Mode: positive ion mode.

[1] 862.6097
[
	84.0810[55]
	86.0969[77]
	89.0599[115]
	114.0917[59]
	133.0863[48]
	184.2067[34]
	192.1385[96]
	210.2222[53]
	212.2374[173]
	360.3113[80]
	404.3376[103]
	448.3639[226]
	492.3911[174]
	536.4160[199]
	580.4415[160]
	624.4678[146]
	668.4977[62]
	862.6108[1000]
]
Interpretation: Tentative composition C42H88NO16+. Another ion of the same compound would help confirm this. Confidence 0.55. Elutes at 479 s.
Annotated peaks: m/z 84.0810 C5H10N+; m/z 86.0969 C5H12N+; m/z 89.0599 C4H9O2+; m/z 114.0917 C6H12NO+; m/z 133.0863 C6H13O3+; m/z 184.2067 C12H26N+; m/z 192.1385 C12H18NO+; m/z 210.2222 C14H28N+; m/z 212.2374 C14H30N+; m/z 360.3113 C20H42NO4+; m/z 404.3376 C22H46NO5+; m/z 448.3639 C24H50NO6+; m/z 492.3911 C26H54NO7+; m/z 536.4160 C28H58NO8+; m/z 580.4415 C30H62NO9+; m/z 624.4678 C32H66NO10+; m/z 862.6108 C42H88NO16+ precursor

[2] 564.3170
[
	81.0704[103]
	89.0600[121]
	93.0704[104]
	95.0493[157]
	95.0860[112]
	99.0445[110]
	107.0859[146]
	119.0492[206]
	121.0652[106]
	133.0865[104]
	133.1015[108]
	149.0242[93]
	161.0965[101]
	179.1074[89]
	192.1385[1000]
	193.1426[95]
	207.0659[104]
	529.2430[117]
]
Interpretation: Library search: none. Ranked ion formulas (unconfirmed): C30H46NO9+, score 0.80. Under C30H46NO9+: fragments: 207.0659 C11H11O4+, 192.1385 C12H18NO+, 179.1074 C11H15O2+, 161.0965 C11H13O+, 149.0242 C8H5O3+, 133.1015 C10H13+, 133.0865 C6H13O3+, 121.0652 C8H9O+, 119.0492 C8H7O+, 107.0859 C8H11+, 99.0445 C5H7O2+, 95.0860 C7H11+, 95.0493 C6H7O+, 93.0704 C7H9+, 89.0600 C4H9O2+, 81.0704 C6H9+. Elutes at 477 s.

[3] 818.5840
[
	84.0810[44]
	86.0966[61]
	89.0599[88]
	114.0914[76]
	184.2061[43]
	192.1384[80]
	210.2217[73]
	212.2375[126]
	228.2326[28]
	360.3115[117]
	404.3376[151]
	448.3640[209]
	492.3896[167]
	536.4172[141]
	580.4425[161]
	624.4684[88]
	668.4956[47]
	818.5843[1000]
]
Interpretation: Tentative composition C40H84NO15+. The call may need more than this one scan. Confidence 0.71. Elutes at 477 s.
Annotated peaks: m/z 89.0599 C4H9O2+; m/z 184.2061 C12H26N+; m/z 192.1384 C12H18NO+; m/z 210.2217 C14H28N+; m/z 212.2375 C14H30N+; m/z 228.2326 C14H30NO+; m/z 360.3115 C20H42NO4+; m/z 404.3376 C22H46NO5+; m/z 448.3640 C24H50NO6+; m/z 492.3896 C26H54NO7+; m/z 536.4172 C28H58NO8+; m/z 580.4425 C30H62NO9+; m/z 624.4684 C32H66NO10+ (C8H18O5 lost); m/z 668.4956 C34H70NO11+ (C6H14O4 lost); m/z 818.5843 C40H84NO15+ precursor

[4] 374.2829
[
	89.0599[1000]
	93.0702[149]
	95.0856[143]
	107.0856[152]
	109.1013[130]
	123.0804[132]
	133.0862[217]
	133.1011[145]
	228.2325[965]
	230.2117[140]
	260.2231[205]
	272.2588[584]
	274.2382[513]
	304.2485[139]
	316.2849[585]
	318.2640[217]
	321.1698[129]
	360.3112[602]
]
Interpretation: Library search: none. Formula: undetermined. Fragments with one fitting formula: 133.1011 C10H13+, 133.0862 C6H13O3+, 123.0804 C8H11O+, 109.1013 C8H13+, 107.0856 C8H11+, 95.0856 C7H11+, 93.0702 C7H9+, 89.0599 C4H9O2+. Commonly read as 133.0862 (polyethylene glycol unit), 89.0599 (polyethylene glycol unit), though other structures fit. Elutes at 472 s.

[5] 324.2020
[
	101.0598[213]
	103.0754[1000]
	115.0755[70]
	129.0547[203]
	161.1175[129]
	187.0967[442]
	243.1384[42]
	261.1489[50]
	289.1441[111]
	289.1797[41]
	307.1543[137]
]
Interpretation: Tentative composition C14H30NO7+. The call may need more than this one scan. Confidence 0.68. Elutes at 400 s.
Annotated peaks: m/z 101.0598 C5H9O2+; m/z 103.0754 C5H11O2+; m/z 115.0755 C6H11O2+; m/z 129.0547 C6H9O3+ (C8H21NO4 lost); m/z 161.1175 C8H17O3+ (C6H13NO4 lost)

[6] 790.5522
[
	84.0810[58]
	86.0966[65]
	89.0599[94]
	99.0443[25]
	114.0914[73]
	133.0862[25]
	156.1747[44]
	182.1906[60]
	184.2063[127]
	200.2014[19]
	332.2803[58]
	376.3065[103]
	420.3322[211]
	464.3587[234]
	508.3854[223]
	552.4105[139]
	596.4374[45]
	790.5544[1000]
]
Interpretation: Tentative composition C38H80NO15+. The call may need more than this one scan. Confidence 0.74. Elutes at 415 s.
Annotated peaks: m/z 89.0599 C4H9O2+; m/z 99.0443 C5H7O2+; m/z 133.0862 C6H13O3+; m/z 156.1747 C10H22N+; m/z 182.1906 C12H24N+; m/z 184.2063 C12H26N+; m/z 200.2014 C12H26NO+; m/z 332.2803 C18H38NO4+; m/z 376.3065 C20H42NO5+; m/z 420.3322 C22H46NO6+; m/z 464.3587 C24H50NO7+; m/z 508.3854 C26H54NO8+; m/z 552.4105 C28H58NO9+; m/z 596.4374 C30H62NO10+ (C8H18O5 lost); m/z 790.5544 C38H80NO15+ precursor

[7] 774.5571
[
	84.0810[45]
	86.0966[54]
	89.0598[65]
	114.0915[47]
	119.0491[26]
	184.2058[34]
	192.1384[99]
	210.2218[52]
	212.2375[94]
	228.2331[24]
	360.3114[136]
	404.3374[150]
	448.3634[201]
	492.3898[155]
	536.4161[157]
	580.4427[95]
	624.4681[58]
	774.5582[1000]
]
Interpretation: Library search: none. Formula: undetermined. Fragments with one fitting formula: 114.0915 C6H12NO+, 89.0598 C4H9O2+, 86.0966 C5H12N+, 84.0810 C5H10N+. Commonly read as 89.0598 (polyethylene glycol unit), 86.0966 (leucine or isoleucine immonium), 84.0810 (lysine or pipecolate immonium), though other structures fit. Elutes at 475 s.

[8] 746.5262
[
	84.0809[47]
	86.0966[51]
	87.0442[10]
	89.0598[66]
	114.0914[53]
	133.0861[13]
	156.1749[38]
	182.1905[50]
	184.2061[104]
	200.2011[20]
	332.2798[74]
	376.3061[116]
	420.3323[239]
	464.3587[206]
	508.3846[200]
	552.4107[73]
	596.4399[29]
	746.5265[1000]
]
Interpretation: Tentative composition C36H76NO14+. The call may need more than this one scan. Confidence 0.57. Elutes at 411 s.
Annotated peaks: m/z 87.0442 C4H7O2+; m/z 89.0598 C4H9O2+; m/z 133.0861 C6H13O3+; m/z 156.1749 C10H22N+; m/z 182.1905 C12H24N+; m/z 184.2061 C12H26N+; m/z 200.2011 C12H26NO+; m/z 332.2798 C18H38NO4+; m/z 376.3061 C20H42NO5+; m/z 420.3323 C22H46NO6+; m/z 464.3587 C24H50NO7+; m/z 508.3846 C26H54NO8+; m/z 552.4107 C28H58NO9+ (C8H18O5 lost); m/z 746.5265 C36H76NO14+ precursor

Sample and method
Source given for the study: environmental samples
Acquired on: Q Exactive
Study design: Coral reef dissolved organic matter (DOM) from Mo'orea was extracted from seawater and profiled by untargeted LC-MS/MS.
Method: Q Exactive LC-MS/MS, PPL extract
Material: seawater DOM (PPL extract)
Setting: coral reef, Mo'orea
Dataset: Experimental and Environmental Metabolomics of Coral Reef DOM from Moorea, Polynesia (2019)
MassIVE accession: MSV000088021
